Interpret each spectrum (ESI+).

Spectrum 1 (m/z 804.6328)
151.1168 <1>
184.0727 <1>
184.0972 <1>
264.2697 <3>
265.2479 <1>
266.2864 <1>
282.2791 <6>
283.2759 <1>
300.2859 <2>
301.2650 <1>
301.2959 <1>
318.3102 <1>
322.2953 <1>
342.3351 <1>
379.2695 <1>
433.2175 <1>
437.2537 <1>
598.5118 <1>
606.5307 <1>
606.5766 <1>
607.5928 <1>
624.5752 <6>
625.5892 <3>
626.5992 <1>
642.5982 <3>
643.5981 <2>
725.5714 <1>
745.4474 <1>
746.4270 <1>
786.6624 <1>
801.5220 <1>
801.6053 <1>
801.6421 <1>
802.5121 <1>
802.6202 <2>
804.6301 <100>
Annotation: Probably HexCer 40:2;O2, C46H87NO8, as [M+Na]+. This ion alone may not settle the call. Eluted at 9.6 min.
Peak assignments: 184.0972 C9H14NO3+; 264.2697 C18H34N+; 265.2479 C16H34NaO+; 266.2864 C18H36N+; 282.2791 C18H36NO+; 318.3102 C20H41NNa+; 342.3351 C21H44NO2+; 379.2695 C19H39O7+; 598.5118 C37H69NNaO3+; 606.5307 C34H72NO7+; 624.5752 C40H75NNaO2+; 804.6301 C46H87NNaO8+ precursor

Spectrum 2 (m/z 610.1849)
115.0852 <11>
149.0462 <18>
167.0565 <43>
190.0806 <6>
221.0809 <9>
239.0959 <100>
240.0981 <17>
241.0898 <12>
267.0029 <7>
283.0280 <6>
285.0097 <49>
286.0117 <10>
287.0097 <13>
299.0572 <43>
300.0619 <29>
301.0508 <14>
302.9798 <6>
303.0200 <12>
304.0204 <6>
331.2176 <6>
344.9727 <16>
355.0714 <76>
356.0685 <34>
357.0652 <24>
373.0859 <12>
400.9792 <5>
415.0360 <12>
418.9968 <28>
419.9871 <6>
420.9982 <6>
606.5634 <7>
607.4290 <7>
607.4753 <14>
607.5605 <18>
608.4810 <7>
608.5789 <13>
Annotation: Reads as siloxane background ion. A better scan would help confirm this. Eluted at 9.7 min.

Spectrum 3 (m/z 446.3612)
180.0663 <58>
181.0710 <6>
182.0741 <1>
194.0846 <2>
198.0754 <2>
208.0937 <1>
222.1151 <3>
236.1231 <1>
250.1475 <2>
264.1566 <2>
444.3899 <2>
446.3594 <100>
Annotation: Best ion formula, uncertain: C28H48NO3+. A better scan would help confirm this. Eluted at 9.7 min.
Peak assignments: 180.0663 C9H10NO3+; 222.1151 C12H16NO3+; 446.3594 C28H48NO3+ precursor

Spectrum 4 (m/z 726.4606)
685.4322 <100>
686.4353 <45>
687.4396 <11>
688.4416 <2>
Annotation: Candidate ion formulas, none certain: C35H68NO14+ (91% of fragment height). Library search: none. Eluted at 9.8 min.

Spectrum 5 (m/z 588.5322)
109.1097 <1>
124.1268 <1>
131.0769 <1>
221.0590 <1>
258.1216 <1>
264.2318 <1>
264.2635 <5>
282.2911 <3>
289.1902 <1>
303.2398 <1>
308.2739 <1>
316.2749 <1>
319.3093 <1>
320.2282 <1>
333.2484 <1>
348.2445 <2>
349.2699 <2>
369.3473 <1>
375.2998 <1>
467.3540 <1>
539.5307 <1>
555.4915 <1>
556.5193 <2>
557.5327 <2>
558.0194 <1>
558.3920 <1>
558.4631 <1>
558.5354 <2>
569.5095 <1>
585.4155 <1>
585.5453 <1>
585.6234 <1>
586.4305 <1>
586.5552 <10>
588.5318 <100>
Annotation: Best ion formula, uncertain: C38H70NO3+. A better scan would help confirm this. Eluted at 9.9 min.

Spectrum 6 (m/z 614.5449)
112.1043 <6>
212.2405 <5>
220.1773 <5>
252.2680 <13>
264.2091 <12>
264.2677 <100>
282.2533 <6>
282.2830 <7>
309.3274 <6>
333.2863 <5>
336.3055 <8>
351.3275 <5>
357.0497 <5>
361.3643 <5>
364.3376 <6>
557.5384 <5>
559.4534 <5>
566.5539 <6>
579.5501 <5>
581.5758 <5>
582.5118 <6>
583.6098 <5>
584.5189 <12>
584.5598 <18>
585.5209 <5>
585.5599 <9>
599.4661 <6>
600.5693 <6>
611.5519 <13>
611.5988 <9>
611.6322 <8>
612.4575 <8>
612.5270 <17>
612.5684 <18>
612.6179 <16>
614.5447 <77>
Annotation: Tentatively the lipid Cer 38:2;O2 (C38H73NO3, [M+Na]+). This ion alone may not settle the call. Eluted at 10.0 min.
Peak assignments: 252.2680 C17H34N+; 566.5539 C36H72NO3+; 614.5447 C38H73NNaO3+ precursor

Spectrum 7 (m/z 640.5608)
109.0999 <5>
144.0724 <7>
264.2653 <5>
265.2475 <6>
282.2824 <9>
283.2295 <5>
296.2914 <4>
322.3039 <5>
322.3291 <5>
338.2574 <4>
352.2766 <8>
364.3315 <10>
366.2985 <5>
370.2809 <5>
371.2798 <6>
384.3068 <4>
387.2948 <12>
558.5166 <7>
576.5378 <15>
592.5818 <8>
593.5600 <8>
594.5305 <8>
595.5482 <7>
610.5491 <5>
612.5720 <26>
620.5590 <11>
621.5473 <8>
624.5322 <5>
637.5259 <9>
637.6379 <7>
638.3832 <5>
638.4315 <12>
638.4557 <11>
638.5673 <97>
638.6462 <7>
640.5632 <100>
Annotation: Ion formula C40H75NNaO3+; adduct and structure open. This ion alone may not settle the call. Eluted at 10.0 min.

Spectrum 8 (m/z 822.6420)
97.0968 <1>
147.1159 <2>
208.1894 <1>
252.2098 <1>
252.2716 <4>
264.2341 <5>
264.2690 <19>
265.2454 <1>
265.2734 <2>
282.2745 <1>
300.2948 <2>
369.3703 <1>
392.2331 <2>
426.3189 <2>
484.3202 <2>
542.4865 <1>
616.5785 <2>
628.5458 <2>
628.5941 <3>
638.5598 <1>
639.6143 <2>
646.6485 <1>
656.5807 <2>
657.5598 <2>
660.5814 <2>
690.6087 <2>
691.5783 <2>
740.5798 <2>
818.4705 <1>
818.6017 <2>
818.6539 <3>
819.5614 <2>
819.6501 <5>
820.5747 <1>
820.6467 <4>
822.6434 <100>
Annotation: Tentatively the lipid HexCer 40:1;O3 (C46H89NO9, [M+Na]+). A better scan would help confirm this. Eluted at 10.0 min.
Peak assignments: 252.2716 C17H34N+; 264.2341 C17H30NO+; 369.3703 C24H49O2+; 484.3202 C24H47NNaO7+; 542.4865 C34H65NNaO2+; 616.5785 C44H74N+; 628.5458 C37H74NO6+; 660.5814 C38H78NO7+; 822.6434 C46H89NNaO9+ precursor

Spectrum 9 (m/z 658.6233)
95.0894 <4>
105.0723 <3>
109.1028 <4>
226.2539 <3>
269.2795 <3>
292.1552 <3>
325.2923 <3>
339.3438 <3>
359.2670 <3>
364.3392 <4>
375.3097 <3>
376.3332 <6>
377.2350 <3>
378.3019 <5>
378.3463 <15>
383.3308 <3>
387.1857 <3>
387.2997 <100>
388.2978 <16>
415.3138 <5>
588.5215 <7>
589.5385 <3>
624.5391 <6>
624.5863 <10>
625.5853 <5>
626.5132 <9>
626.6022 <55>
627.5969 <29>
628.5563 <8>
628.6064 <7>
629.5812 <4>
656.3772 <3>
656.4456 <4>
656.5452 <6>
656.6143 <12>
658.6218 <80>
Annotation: Reads as inorganic or metal-containing ion. A better scan would help confirm this. Eluted at 10.0 min.

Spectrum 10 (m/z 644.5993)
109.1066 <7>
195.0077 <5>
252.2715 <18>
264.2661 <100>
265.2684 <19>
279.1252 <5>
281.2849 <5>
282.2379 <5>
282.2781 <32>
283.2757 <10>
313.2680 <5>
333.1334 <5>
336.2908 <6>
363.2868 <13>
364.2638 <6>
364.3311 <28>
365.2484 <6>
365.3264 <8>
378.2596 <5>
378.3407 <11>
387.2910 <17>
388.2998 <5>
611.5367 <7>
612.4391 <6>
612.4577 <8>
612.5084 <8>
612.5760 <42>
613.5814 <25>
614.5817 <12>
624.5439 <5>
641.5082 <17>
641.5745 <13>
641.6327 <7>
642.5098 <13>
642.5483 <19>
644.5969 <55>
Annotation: Precursor loses CH4O to 612.5760. Candidate ion formulas, none certain: C42H78NO3+ (62% of fragment height). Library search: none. Eluted at 10.1 min.

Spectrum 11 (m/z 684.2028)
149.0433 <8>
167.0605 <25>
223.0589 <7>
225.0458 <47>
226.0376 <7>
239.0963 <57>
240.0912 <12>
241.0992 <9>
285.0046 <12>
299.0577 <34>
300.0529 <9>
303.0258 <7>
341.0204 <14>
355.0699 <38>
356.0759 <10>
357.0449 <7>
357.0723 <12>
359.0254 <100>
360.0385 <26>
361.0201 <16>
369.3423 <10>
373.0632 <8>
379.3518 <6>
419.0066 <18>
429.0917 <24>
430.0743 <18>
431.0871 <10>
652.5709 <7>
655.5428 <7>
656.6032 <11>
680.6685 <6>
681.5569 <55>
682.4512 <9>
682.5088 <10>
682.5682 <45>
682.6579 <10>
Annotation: Reads as siloxane background ion. A better scan would help confirm this. Eluted at 10.2 min.

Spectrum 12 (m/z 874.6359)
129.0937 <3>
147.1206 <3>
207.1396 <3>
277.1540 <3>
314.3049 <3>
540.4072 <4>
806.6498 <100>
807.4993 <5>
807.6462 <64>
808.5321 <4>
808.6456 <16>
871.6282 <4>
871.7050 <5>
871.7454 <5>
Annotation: Best ion formula, uncertain: C49H89NNaO10+. This ion alone may not settle the call. Eluted at 10.2 min.

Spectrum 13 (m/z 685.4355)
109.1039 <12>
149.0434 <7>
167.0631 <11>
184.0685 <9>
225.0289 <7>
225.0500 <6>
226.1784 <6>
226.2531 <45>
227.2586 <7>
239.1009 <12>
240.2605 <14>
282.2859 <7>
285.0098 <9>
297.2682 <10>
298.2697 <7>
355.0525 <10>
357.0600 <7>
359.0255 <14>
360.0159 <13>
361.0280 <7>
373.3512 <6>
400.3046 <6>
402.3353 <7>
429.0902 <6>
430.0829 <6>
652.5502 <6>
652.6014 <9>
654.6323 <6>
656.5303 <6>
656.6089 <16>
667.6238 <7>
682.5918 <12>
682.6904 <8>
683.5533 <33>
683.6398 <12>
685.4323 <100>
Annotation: Reads as siloxane background ion. A better scan would help confirm this. Eluted at 10.3 min.

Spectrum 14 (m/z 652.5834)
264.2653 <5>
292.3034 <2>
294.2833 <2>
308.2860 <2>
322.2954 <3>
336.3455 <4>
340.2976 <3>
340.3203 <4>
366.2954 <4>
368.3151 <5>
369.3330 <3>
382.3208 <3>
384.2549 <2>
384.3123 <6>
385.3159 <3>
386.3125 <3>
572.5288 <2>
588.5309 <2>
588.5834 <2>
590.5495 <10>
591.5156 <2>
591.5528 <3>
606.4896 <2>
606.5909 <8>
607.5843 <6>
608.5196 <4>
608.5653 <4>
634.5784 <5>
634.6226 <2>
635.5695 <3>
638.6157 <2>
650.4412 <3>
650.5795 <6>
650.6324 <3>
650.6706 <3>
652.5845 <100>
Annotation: Best ion formula, uncertain: C40H78NO5+. A better scan would help confirm this. Eluted at 10.3 min.

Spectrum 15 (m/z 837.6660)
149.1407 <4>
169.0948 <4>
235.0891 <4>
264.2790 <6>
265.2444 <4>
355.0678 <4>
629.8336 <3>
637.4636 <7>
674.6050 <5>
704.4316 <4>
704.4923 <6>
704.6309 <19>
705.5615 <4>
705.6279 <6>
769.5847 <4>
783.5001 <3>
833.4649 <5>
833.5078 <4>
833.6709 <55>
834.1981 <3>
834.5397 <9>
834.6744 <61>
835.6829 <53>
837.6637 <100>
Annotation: Best ion formula, uncertain: C47H93N2NaO6P+. What was isolated is the M+2 isotope of that ion. Eluted at 10.4 min.

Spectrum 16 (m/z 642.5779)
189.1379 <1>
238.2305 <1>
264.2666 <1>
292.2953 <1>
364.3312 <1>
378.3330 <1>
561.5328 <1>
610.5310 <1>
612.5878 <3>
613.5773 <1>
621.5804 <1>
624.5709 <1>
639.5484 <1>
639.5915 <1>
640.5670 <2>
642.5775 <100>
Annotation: Best ion formula, uncertain: C42H76NO3+. A better scan would help confirm this. Eluted at 10.5 min.

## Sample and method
Source given for the study: animalia
Mass spectrometer: maXis
Preparation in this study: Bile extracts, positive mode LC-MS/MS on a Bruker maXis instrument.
Method: positive mode LC-MS/MS, maXis
Material: bile
Study: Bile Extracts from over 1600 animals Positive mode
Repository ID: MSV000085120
